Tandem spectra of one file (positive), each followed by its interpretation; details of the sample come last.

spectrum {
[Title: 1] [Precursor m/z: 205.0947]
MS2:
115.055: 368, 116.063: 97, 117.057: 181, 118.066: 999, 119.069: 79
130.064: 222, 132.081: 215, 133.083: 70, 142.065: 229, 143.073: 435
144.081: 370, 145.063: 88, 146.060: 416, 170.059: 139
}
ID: Formula: undetermined. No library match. Elutes at 13.9 min.

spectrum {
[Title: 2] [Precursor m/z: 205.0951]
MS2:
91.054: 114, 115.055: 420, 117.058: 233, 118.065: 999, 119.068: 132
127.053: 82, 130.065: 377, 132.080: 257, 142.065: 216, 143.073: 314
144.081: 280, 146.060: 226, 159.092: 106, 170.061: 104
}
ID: Formula: undetermined. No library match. Elutes at 13.9 min.

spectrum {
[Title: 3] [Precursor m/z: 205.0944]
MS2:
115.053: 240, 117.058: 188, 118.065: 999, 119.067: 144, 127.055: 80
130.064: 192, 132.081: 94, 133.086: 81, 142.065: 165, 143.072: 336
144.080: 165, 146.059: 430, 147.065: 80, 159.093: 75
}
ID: Formula: undetermined. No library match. Elutes at 13.9 min.

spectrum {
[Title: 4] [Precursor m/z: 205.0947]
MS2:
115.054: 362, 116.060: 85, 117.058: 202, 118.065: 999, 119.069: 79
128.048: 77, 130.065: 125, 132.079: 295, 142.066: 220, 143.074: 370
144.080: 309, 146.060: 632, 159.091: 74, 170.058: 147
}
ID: Formula: undetermined. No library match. Elutes at 13.9 min.

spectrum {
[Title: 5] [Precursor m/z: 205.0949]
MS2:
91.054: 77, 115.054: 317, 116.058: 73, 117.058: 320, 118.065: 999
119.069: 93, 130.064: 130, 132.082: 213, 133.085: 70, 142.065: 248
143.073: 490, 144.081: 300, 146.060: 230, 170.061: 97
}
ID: Fragments with one fitting formula: 91.054 C7H7+. Formula: undetermined. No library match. Elutes at 14.0 min.

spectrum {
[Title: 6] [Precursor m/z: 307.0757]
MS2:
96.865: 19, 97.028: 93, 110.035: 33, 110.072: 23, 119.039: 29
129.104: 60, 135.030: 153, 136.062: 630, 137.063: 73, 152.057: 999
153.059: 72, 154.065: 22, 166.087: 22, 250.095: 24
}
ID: Formula candidates: C14H15N2O4S+ (score 0.51, explains 89%). If right, neutral C14H14N2O4S, [M+H]+. If C14H15N2O4S+: fragment formulas: 136.062 C4H10NO4+, 97.028 C5H5O2+. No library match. Elutes at 14.0 min.

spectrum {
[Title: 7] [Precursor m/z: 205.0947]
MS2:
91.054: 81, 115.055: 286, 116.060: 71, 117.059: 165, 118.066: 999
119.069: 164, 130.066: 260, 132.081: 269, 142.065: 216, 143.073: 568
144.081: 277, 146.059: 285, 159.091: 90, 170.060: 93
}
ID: Formula: undetermined. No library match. Elutes at 14.0 min.

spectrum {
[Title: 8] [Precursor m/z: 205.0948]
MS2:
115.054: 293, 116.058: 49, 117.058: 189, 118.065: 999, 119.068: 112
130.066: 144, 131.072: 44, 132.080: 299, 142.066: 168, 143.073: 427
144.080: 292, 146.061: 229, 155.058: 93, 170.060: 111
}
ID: Formula: undetermined. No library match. Elutes at 14.1 min.

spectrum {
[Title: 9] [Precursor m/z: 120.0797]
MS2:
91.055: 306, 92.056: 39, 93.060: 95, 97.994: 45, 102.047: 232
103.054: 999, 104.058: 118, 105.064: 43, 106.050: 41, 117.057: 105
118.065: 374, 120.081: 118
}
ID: Fragments with one fitting formula: 103.054 C8H7+, 91.055 C7H7+. Formula: undetermined. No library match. Elutes at 14.2 min.

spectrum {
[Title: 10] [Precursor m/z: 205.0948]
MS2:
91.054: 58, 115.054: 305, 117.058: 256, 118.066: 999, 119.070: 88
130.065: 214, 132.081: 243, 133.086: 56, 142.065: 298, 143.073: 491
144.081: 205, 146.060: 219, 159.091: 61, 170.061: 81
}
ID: Formula: undetermined. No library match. Elutes at 14.2 min.

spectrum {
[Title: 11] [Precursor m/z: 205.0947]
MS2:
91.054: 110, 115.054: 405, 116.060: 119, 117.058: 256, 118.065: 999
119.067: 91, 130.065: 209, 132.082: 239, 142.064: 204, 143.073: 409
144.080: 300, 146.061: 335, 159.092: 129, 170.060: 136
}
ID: Fragments with one fitting formula: 132.082 C9H10N+. Formula: undetermined. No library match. Elutes at 14.2 min.

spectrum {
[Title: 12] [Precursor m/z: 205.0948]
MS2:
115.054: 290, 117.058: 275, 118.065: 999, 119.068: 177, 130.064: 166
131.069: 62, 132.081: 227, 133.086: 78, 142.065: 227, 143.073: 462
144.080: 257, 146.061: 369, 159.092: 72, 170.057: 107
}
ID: Neutral losses: H2O + NH3 to 170.057. Formula: undetermined. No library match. Elutes at 14.3 min.

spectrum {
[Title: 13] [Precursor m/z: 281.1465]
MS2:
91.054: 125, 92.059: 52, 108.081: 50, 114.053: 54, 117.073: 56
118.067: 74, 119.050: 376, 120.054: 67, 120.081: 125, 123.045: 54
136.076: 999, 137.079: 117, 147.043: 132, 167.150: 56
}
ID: Fragments with one fitting formula: 108.081 C7H10N+. Formula: undetermined. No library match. Elutes at 14.4 min.

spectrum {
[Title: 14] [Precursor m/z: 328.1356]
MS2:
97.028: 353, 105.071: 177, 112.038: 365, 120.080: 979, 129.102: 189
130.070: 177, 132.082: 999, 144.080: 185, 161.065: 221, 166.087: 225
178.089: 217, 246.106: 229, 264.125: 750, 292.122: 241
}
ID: Fragments with one fitting formula: 132.082 C9H10N+, 105.071 C8H9+. Formula: undetermined. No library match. Elutes at 14.4 min.

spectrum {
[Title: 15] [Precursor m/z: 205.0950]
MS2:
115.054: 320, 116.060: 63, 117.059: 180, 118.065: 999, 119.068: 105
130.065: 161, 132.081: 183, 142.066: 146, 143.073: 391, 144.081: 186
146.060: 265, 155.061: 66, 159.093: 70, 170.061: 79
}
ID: Formula: undetermined. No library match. Elutes at 14.4 min.

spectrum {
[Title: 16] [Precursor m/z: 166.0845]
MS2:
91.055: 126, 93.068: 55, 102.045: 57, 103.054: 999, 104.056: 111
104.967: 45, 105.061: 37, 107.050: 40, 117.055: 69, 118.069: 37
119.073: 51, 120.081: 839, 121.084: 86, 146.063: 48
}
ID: Fragments with one fitting formula: 120.081 C8H10N+. Formula: undetermined. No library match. Elutes at 14.4 min.

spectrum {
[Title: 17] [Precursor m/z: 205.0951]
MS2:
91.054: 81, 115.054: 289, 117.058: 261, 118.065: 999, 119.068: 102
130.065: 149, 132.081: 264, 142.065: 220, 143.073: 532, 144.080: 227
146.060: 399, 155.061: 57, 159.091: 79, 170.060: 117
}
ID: Formula: undetermined. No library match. Elutes at 14.5 min.

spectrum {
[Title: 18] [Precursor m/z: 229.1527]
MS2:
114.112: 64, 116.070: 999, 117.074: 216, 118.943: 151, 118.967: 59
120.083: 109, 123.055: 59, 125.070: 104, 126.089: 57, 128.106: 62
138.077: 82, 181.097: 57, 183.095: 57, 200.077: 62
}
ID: Fragments with one fitting formula: 116.070 C5H10NO2+. Formula: undetermined. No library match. Elutes at 14.6 min.

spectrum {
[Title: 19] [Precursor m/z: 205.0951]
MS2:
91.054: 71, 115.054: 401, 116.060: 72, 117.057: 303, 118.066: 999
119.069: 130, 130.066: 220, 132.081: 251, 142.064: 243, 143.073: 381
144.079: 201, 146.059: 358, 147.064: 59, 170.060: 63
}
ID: Formula: undetermined. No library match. Elutes at 14.6 min.

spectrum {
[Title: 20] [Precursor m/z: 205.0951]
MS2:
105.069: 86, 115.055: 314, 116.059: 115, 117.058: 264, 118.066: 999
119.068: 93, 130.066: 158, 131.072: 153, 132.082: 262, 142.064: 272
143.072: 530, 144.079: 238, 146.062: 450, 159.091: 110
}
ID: Formula: undetermined. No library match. Elutes at 14.7 min.

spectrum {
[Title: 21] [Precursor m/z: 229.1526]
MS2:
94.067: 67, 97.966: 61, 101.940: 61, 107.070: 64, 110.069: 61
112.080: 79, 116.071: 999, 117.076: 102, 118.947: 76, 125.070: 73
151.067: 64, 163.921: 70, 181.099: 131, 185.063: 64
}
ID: Fragments with one fitting formula: 116.071 C5H10NO2+, 107.070 C4H11O3+. Formula: undetermined. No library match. Elutes at 14.7 min.

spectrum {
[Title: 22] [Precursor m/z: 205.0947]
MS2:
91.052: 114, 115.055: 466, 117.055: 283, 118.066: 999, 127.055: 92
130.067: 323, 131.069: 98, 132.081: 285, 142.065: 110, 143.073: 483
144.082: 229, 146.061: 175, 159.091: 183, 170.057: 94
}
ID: Formula: undetermined. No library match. Elutes at 14.7 min.

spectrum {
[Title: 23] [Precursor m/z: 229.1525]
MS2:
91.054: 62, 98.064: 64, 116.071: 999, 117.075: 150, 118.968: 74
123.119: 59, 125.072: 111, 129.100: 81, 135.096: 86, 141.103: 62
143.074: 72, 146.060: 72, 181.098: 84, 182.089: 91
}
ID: Formula: undetermined. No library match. Elutes at 14.7 min.

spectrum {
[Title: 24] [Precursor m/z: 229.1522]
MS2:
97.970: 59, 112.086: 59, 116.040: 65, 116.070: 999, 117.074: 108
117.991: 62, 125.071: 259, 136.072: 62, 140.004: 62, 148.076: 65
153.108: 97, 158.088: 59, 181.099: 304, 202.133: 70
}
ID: Fragments with one fitting formula: 116.070 C5H10NO2+. Formula: undetermined. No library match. Elutes at 14.8 min.

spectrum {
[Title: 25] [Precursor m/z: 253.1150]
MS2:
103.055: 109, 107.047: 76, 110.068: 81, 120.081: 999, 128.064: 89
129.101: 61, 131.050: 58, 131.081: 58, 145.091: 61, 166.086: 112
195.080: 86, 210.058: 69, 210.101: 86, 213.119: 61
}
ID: Fragments with one fitting formula: 131.081 C5H11N2O2+. Formula: undetermined. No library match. Elutes at 14.9 min.

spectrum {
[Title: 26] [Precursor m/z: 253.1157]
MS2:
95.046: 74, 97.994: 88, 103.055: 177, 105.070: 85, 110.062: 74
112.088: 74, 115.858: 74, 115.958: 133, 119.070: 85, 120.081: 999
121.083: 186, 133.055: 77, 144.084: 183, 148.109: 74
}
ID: Fragments with one fitting formula: 119.070 C5H11O3+, 110.062 C6H8NO+. Formula: undetermined. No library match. Elutes at 14.9 min.

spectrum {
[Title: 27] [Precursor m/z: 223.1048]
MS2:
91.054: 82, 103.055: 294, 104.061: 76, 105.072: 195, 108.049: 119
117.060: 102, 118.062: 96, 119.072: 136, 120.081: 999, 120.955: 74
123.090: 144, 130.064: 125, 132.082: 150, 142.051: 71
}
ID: Formula: undetermined. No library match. Elutes at 15.0 min.

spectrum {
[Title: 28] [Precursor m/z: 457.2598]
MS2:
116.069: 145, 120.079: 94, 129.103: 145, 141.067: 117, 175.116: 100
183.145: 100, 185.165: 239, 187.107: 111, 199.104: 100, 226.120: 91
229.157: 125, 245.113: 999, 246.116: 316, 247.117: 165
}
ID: Fragments with one fitting formula: 116.069 C5H10NO2+. Formula: undetermined. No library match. Elutes at 15.0 min.

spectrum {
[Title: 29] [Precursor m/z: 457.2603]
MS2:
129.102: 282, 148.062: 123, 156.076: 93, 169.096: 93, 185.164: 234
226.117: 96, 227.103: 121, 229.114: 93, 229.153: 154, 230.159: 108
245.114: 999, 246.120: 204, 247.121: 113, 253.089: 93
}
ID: Formula: undetermined. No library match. Elutes at 15.1 min.

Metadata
Species: Pseudomonas aeruginosa
MS platform: maXis
Preparation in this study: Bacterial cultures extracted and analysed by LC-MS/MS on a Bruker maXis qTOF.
Strain: PAO1
Genotype: wild type
Data set: Paeruginosa PAO1 - PhzF2 metabolomics
Repository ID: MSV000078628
